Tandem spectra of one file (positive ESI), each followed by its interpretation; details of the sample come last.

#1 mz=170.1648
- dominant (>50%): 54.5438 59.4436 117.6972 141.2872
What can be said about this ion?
Composition C9H20N3+; not identified further. A better scan would help confirm this. Much of the strong signal is not assigned to this ion. The spectrum may be mixed. RT 11.3 min. Collision energy 50.

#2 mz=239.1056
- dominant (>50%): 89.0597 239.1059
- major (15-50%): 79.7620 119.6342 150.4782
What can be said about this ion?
Likely formula C8H18N2O4S ([M+H]+, ion C8H19N2O4S+). A better scan would help confirm this. The spectrum may be mixed. RT 11.3 min. Collision energy 50.
Ranked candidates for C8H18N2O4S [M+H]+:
4-(2-Hydroxyethyl)-1-piperazineethanesulfonic acid, O=S(=O)(O)CCN1CCN(CCO)CC1 (14%)
something else (86%)

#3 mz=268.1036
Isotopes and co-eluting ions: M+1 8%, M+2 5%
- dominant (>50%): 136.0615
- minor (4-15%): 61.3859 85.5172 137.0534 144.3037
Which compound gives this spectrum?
Ion formula probably C10H14N5O4+. RT 11.3 min. Collision energy 50.
Ranked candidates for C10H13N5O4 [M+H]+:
2-(hydroxymethyl)-5-(2-imino-1H-purin-9-yl)oxolane-3,4-diol, N=c1nc2c(c[nH]1)ncn2C1OC(CO)C(O)C1O (7%)
2-(6-aminopurin-9-yl)oxane-3,4,5-triol, Nc1ncnc2c1ncn2C1OCC(O)C(O)C1O (3%)
Nc1nncc2c1ncn2C1OC(CO)C(O)C1O (3%)
something else (87%)

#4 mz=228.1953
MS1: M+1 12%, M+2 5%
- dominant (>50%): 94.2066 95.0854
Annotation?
Composition C13H26NO2+; not identified further. A better scan would help confirm this. RT 11.3 min. Collision energy 50.

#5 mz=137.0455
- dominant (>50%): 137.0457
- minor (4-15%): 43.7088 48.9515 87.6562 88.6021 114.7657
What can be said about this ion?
Composition C5H5N4O+; not identified further. A better scan would help confirm this. RT 11.3 min. Collision energy 50.

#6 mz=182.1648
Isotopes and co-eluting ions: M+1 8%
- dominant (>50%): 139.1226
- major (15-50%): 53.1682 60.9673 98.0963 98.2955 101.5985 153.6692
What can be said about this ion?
Fragment formulas: 139.1226 C8H15N2+, 98.0963 C6H12N+. Likely formula C10H19N3 ([M+H]+, ion C10H20N3+). Much of the strong signal is not assigned to this ion. RT 11.3 min. Collision energy 50.

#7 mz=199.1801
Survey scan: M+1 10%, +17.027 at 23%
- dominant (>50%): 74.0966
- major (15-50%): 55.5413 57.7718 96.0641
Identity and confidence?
Likely formula C11H22N2O ([M+H]+, ion C11H23N2O+). A better scan would help confirm this. RT 11.3 min. Collision energy 50.

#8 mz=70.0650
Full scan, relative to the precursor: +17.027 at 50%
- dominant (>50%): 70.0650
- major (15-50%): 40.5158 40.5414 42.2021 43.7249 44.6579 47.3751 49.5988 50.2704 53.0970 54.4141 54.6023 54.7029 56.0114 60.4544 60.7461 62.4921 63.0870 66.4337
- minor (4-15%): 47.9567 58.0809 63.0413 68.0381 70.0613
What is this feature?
Composition C4H8N+; not identified further. Possibly formed in the source. Much of the strong signal is not assigned to this ion. RT 11.3 min. Collision energy 50.

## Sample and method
MS platform: Thermo Orbitrap Exploris 240
Run type: pooled QC
Sample: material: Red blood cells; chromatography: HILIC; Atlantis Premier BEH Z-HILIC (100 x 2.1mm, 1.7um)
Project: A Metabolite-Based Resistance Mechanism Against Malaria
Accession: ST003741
